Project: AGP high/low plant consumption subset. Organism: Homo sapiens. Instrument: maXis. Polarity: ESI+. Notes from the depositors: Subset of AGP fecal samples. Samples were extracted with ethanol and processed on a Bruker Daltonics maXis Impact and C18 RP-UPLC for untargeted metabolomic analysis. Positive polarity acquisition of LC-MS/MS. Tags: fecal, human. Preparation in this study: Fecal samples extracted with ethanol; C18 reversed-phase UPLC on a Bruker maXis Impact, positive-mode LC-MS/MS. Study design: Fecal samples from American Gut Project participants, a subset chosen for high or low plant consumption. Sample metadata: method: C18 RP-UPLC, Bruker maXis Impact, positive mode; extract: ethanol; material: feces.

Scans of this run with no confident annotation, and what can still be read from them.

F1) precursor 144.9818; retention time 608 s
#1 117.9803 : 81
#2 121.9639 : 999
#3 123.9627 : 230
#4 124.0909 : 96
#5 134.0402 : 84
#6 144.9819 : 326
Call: Reads as inorganic or metal-containing ion. This scan alone may not settle the call.

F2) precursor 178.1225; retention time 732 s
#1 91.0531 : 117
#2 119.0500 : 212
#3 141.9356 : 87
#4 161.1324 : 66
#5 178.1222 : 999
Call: The ion is C11H16NO+.

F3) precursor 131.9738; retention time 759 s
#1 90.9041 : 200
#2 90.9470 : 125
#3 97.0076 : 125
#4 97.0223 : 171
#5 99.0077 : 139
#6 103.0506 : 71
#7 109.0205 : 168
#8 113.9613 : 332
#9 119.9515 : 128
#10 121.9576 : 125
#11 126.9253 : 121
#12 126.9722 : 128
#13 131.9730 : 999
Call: Reads as inorganic or metal-containing ion.

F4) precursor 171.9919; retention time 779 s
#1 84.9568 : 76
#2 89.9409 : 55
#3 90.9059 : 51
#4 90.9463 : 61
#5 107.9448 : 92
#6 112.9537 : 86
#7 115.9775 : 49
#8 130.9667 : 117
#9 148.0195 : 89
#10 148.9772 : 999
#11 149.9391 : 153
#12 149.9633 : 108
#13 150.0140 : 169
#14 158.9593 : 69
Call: Reads as inorganic or metal-containing ion.

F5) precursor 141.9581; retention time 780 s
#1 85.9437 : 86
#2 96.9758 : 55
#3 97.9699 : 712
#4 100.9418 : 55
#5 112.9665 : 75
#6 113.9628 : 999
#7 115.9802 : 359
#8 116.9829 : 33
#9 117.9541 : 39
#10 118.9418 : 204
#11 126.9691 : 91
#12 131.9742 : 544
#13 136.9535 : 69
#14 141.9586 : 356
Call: Reads as inorganic or metal-containing ion.
